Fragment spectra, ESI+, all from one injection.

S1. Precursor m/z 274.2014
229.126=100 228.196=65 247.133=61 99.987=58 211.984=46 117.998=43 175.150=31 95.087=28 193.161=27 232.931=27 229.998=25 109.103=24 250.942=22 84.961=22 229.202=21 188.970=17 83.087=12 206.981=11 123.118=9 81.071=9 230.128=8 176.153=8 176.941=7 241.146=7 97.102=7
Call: Ion formula probably C14H28NO4+. The call may need more than this one scan. Much of the strong signal is not assigned to this ion. RT = 4.1 min

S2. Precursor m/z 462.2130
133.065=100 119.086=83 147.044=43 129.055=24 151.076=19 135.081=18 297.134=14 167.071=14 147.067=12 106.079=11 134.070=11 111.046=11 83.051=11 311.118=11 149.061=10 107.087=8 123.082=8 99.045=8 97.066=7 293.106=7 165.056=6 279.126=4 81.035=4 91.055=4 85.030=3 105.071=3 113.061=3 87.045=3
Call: Ion formula probably C24H32NO8+. Estimated probability 0.68. RT = 4.1 min.
Fragment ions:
- 297.134 C15H21O6+ (C9H11NO2 lost)
- 167.071 C9H11O3+
- 165.056 C9H9O3+
- 151.076 C9H11O2+
- 147.044 C9H7O2+
- 135.081 C9H11O+
- 133.065 C9H9O+
- 129.055 C6H9O3+
- 119.086 C9H11+
- 99.045 C5H7O2+

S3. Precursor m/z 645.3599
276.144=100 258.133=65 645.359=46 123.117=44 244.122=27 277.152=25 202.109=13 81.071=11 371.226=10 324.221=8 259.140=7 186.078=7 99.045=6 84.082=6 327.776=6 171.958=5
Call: Fragments with one fitting formula: 99.045 C5H7O2+. RT = 4.1 min

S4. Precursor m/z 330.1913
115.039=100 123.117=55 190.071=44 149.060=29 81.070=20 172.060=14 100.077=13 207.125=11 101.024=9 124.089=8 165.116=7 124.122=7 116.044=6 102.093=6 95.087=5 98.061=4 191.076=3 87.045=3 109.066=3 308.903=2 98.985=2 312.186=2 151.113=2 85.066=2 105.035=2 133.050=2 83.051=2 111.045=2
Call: Ion formula probably C16H28NO6+. This ion alone may not settle the call. Estimated probability 0.85. RT = 4.1 min.
Fragment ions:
- 190.071 C7H12NO5+ (C9H16O lost)
- 172.060 C7H10NO4+ (C9H18O2 lost)
- 149.060 C9H9O2+ (C7H19NO4 lost)
- 115.039 C5H7O3+
- 101.024 C4H5O3+
- 95.087 C7H11+
- 81.070 C6H9+

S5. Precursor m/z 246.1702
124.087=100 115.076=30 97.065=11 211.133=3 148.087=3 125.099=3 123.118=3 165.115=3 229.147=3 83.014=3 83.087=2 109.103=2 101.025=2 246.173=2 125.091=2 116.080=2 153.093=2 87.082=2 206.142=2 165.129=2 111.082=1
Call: Ion formula probably C12H24NO4+. The call may need more than this one scan. RT = 4.1 min

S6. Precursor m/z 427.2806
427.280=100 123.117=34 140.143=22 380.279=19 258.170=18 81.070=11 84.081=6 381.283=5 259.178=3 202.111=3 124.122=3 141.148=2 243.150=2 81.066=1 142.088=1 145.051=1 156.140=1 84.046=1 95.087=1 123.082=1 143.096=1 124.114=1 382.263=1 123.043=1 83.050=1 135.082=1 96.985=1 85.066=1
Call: Ion formula probably C22H39N2O6+. Estimated probability 0.68. RT = 4.0 min.
Fragment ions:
- 427.280 precursor
- 258.170 C13H24NO4+ (C9H15NO2 lost)
- 202.111 C12H14N2O+•
- 140.143 C9H18N+
- 84.081 C5H10N+
- 81.070 C6H9+

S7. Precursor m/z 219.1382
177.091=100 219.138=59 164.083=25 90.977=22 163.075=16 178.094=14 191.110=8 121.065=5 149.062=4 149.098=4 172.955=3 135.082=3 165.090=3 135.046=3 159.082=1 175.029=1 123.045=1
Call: Ion C14H19O2+, likely [M+H]+ of C14H18O2; structure open. Estimated probability 0.72. RT = 4.0 min.
Fragment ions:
- 219.138 precursor
- 177.091 C11H13O2+ (C3H6 lost)
- 164.083 C10H12O2+•
- 163.075 C10H11O2+ (C4H8 lost)
- 121.065 C8H9O+ (C6H10O lost)
Structure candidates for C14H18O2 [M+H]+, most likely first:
- 0.22 2,2,7,7-tetramethyl-3,6-dihydrofuro[3,2-g][1]benzofuran, CC1(C)Cc2ccc3c(c2O1)OC(C)(C)C3
- 0.16 2,2-dimethyl-7-(2-methylprop-2-enoxy)-3H-1-benzofuran, C=C(C)COc1cccc2c1OC(C)(C)C2
- 0.06 3,8-dimethyl-2,3,4,7,8,9-hexahydropyrano[2,3-g]chromene, CC1COc2cc3c(cc2C1)OCC(C)C3
- 0.56 something else

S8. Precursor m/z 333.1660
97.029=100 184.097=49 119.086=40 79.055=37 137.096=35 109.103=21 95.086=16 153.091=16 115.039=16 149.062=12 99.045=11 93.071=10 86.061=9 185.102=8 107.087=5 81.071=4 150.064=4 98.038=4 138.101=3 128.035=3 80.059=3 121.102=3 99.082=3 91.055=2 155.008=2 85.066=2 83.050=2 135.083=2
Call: Fragments with one fitting formula: 119.086 C9H11+, 115.039 C5H7O3+, 97.029 C5H5O2+, 95.086 C7H11+, 79.055 C6H7+. Tentative formulas, best first: C14H25N2O7+ 0.46. RT = 4.1 min

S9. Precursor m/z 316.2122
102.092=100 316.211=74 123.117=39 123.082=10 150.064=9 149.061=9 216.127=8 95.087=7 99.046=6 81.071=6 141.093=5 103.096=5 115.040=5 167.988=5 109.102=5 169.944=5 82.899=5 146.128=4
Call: Ion formula probably C16H30NO5+. This scan alone may not settle the call. Estimated probability 0.78. RT = 4.0 min.
Fragment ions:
- 316.211 precursor
- 149.061 C9H9O2+ (C7H21NO3 lost)
- 123.082 C8H11O+ (C8H19NO4 lost)
- 115.040 C5H7O3+
- 109.102 C8H13+
- 102.092 C5H12NO+

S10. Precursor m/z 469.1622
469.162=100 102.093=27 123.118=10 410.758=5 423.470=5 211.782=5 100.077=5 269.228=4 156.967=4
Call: Ion formula probably C24H30KO7+. This ion alone may not settle the call. RT = 4.0 min

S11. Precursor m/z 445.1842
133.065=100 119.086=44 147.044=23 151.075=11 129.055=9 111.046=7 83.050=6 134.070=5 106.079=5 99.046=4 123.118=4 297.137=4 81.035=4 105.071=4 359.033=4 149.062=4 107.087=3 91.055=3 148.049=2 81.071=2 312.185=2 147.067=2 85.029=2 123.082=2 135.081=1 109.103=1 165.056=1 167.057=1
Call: Fragments with one fitting formula: 129.055 C6H9O3+, 119.086 C9H11+. RT = 4.2 min

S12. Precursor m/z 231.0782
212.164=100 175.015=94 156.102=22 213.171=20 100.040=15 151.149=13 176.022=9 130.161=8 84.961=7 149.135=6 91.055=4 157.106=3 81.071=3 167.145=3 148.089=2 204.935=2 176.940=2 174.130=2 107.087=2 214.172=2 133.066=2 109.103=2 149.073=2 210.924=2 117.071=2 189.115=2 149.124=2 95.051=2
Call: Precursor loses C4H8 to 175.015. RT = 4.0 min

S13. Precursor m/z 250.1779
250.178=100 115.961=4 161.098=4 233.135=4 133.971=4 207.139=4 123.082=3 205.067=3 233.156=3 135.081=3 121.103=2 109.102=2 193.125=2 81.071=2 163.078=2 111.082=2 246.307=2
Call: The ion is C13H25NNaO2+. This ion alone may not settle the call. RT = 4.0 min

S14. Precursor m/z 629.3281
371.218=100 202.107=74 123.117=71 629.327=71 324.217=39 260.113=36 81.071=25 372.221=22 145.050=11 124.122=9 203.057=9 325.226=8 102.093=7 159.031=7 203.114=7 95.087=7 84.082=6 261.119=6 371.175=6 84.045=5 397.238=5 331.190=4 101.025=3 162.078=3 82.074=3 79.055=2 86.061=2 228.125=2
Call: Fragments with one fitting formula: 84.045 C4H6NO+. RT = 4.1 min

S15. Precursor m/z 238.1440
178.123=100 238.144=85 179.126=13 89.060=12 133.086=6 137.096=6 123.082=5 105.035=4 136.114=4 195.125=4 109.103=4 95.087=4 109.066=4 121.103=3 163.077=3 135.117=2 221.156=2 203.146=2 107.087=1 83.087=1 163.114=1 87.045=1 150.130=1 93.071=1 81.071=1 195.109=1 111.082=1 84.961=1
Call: The ion is C13H20NO3+. This scan alone may not settle the call. Estimated probability 0.98. RT = 4.1 min.
Fragment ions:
- 238.144 precursor
- 178.123 C11H16NO+ (C2H4O2 lost)
- 137.096 C9H13O+ (C4H7NO2 lost)

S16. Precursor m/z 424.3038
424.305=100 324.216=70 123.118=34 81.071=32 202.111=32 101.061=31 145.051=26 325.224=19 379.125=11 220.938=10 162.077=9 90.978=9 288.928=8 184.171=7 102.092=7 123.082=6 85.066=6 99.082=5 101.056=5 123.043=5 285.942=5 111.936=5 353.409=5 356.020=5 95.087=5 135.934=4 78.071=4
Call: Fragments with one fitting formula: 145.051 C7H5N4+, 102.092 C5H12NO+, 95.087 C7H11+. RT = 4.0 min

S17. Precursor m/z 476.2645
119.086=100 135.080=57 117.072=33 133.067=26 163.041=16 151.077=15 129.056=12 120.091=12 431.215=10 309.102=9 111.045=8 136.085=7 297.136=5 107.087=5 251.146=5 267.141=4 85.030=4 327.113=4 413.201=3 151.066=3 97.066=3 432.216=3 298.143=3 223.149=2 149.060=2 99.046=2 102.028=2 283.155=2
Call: Fragments with one fitting formula: 119.086 C9H11+, 111.045 C6H7O2+. RT = 4.0 min

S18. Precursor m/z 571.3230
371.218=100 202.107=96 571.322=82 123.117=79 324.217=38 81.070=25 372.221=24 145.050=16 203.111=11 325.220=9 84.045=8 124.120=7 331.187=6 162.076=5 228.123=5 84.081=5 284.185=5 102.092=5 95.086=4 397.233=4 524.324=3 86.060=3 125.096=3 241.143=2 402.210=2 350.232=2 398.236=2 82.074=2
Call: Fragments with one fitting formula: 84.081 C5H10N+, 84.045 C4H6NO+, 81.070 C6H9+. RT = 4.0 min

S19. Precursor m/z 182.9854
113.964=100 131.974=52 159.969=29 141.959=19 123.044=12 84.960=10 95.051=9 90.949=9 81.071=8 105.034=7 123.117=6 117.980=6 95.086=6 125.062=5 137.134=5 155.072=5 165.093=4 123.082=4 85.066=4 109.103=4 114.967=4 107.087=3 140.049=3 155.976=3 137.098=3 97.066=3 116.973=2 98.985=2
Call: Likely inorganic or metal-containing ion. Estimated probability 0.80. RT = 4.0 min

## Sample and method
Listed for the study as a whole: Homo sapiens, environmental samples
Instrument: Orbitrap (Q-Exactive)
Study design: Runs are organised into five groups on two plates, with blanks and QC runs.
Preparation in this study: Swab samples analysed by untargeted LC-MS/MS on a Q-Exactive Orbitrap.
Material: swab
